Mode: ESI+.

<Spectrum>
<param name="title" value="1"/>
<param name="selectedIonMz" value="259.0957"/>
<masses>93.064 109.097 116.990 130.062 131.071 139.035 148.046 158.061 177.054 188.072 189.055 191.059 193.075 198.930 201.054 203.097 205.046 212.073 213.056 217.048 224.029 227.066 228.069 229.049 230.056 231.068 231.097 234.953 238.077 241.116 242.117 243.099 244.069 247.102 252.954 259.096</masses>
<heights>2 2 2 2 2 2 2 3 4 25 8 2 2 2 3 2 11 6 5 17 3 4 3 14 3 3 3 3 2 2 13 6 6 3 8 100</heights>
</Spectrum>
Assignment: Composition C15H15O4+; not identified further. This scan alone may not settle the call. RT = 2.5 min

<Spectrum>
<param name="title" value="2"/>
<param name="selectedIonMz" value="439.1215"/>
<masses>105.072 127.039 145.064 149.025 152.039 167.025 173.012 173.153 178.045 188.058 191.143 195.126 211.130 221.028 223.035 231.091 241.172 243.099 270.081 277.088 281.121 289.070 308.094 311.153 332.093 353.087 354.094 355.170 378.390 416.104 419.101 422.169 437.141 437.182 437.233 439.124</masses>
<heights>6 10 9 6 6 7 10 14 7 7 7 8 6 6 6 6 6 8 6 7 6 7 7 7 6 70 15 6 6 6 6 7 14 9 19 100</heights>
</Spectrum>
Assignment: Candidate ion formulas, none certain: C14H24N4O10P+, score 0.08. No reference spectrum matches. RT = 2.3 min

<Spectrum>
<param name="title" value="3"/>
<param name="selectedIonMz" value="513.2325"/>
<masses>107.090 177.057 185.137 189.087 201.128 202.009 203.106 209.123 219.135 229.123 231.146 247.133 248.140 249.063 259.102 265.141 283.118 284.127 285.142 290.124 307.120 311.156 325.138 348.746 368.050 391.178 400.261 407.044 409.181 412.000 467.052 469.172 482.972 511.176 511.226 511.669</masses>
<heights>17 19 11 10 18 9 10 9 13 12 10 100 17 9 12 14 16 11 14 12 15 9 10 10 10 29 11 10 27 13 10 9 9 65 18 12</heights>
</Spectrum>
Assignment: Best ion formula, uncertain: C25H37O11+. RT = 2.4 min

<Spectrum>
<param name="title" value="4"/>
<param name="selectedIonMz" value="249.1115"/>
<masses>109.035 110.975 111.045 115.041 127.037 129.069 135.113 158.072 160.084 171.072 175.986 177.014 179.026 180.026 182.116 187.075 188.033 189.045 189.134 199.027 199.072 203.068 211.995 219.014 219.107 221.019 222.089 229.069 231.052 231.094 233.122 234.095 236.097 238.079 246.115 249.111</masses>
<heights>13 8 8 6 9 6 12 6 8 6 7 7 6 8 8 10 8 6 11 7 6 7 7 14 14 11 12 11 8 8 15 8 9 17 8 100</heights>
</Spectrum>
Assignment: Composition C14H17O4+; not identified further. This scan alone may not settle the call. RT = 2.5 min

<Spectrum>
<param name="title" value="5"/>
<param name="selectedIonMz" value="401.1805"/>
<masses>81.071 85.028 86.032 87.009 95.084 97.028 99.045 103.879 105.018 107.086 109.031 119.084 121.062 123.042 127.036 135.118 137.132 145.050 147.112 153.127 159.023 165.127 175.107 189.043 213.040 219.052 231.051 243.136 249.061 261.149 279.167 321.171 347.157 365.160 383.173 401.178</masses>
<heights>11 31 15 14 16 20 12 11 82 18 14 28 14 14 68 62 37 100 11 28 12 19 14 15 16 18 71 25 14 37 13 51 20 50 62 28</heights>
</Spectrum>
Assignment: Best ion formula, uncertain: C19H29O9+. This scan alone may not settle the call. RT = 2.6 min

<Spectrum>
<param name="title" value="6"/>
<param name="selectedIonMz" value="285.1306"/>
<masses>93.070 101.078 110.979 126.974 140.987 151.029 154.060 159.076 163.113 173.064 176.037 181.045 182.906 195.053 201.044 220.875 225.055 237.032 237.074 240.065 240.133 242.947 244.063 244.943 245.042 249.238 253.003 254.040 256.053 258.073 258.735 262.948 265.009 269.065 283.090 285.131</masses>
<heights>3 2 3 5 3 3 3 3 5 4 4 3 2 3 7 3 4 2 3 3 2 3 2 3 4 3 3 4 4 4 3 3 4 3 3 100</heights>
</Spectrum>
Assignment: Low-mass fragments fit 93.070 C7H9+. No formula scored well. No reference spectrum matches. RT = 2.3 min

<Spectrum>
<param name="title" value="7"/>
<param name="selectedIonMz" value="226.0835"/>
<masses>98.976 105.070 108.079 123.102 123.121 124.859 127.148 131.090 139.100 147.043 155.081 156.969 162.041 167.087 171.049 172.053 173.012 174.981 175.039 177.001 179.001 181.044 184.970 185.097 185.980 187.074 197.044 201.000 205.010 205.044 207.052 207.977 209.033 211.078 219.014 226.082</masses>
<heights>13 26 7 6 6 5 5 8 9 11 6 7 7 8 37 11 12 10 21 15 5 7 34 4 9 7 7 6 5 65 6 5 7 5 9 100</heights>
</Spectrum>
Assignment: Composition C12H13NNaO2+; not identified further. This ion alone may not settle the call. RT = 2.6 min

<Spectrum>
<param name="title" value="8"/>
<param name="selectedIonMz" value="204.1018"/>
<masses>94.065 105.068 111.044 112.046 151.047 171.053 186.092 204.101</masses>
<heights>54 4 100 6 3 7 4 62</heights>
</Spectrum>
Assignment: C12H14NO2+; most likely C12H13NO2 as [M+H]+. No structure assigned. This scan alone may not settle the call. Estimated probability 0.83. RT = 2.6 min.
Fragment ions: 204.101: C12H14NO2+ precursor; 111.044: C6H7O2+ (loss of C6H7N); 94.065: C6H8N+

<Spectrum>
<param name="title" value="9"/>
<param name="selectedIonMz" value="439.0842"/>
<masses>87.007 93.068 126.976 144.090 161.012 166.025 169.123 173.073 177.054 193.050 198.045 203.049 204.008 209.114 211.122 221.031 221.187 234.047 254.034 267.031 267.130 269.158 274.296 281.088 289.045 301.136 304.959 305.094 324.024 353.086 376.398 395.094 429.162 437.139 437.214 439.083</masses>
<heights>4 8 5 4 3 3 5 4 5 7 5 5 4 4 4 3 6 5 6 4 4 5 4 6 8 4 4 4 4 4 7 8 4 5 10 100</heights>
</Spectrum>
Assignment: Composition C17H20NaO12+; not identified further. This scan alone may not settle the call. RT = 2.4 min

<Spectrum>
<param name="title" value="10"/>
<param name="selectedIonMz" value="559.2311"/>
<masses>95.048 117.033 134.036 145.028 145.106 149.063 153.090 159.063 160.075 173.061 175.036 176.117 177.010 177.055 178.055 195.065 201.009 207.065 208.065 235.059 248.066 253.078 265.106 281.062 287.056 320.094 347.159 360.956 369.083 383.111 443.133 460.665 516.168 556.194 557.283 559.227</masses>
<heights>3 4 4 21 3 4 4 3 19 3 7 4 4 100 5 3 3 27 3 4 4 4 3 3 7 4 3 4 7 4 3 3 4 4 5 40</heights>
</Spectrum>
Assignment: Best ion formula, uncertain: C28H35N2O10+. Estimated probability 0.54. RT = 2.4 min.
Fragment ions: 559.227: C28H35N2O10+ precursor; 383.111: C21H19O7+; 207.065: C11H11O4+; 177.055: C10H9O3+; 160.075: C10H10NO+; 145.028: C9H5O2+

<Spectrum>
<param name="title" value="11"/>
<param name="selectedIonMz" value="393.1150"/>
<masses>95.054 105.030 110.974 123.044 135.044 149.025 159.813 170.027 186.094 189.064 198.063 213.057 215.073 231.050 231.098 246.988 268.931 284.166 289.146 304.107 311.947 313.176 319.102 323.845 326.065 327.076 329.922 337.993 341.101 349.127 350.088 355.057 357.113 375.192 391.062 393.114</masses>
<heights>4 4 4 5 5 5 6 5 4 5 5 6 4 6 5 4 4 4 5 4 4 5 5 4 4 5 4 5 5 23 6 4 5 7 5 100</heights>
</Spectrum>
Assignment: Best ion formula, uncertain: C17H22NaO9+. This ion alone may not settle the call. RT = 2.6 min

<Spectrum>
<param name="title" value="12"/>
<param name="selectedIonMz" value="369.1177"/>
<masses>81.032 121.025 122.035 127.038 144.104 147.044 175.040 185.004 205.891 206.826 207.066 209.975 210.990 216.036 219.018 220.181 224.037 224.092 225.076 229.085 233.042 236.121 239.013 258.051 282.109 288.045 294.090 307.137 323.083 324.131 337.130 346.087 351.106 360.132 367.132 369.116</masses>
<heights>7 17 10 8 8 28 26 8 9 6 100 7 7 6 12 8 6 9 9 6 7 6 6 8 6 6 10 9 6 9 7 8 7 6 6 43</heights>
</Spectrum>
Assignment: Composition C17H21O9+; not identified further. RT = 2.5 min

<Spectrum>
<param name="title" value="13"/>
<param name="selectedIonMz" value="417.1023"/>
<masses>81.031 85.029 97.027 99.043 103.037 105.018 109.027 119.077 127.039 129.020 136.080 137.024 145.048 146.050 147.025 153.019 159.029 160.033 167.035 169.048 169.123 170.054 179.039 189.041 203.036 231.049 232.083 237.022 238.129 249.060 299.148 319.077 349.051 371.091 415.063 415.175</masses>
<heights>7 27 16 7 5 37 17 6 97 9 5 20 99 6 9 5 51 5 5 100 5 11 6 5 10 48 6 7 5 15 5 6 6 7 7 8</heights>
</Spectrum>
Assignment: C17H21O12+; most likely C17H20O12 as [M+H]+. No structure assigned. Estimated probability 0.95. RT = 2.3 min.
Fragment ions: 249.060: C9H13O8+; 231.049: C9H11O7+; 169.123: C10H17O2+; 159.029: C6H7O5+; 145.048: C6H9O4+; 137.024: C7H5O3+; 127.039: C6H7O3+; 109.027: C6H5O2+; 105.018: C3H5O4+; 85.029: C4H5O2+

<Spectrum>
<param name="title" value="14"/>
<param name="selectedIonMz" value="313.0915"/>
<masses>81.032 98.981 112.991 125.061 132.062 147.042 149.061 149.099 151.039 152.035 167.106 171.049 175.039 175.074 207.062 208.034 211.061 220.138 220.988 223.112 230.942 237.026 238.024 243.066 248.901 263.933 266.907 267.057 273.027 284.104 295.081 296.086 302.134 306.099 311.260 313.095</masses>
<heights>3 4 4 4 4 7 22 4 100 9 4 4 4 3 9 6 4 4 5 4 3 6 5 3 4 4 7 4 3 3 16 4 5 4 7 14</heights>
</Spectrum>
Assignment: C14H17O8+; most likely C14H16O8 as [M+H]+. No structure assigned. Estimated probability 0.74. RT = 2.3 min.
Fragment ions: 295.081: C14H15O7+ (loss of H2O); 175.039: C10H7O3+; 151.039: C8H7O3+

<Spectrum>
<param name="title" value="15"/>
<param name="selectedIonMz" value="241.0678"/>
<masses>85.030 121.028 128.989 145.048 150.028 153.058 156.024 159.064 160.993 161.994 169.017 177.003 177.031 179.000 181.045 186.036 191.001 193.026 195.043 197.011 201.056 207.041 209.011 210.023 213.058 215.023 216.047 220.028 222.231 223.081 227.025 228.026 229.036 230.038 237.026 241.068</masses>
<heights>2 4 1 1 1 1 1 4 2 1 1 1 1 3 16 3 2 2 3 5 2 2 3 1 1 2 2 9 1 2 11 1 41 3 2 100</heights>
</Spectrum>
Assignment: Composition C9H14NaO6+; not identified further. This scan alone may not settle the call. RT = 2.4 min

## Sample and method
Organism or sample type: Citrus sinensis
MS platform: maXis 4G
Preparation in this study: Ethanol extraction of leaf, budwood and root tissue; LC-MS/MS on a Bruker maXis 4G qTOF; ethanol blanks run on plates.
Strain: Parson Brown scion
Disease rating: 3.5
Genotype: rootstock Sour Orange
Setting: orchard grove
Extract: ethanol
Material: Leaf
Health: Sick
Title: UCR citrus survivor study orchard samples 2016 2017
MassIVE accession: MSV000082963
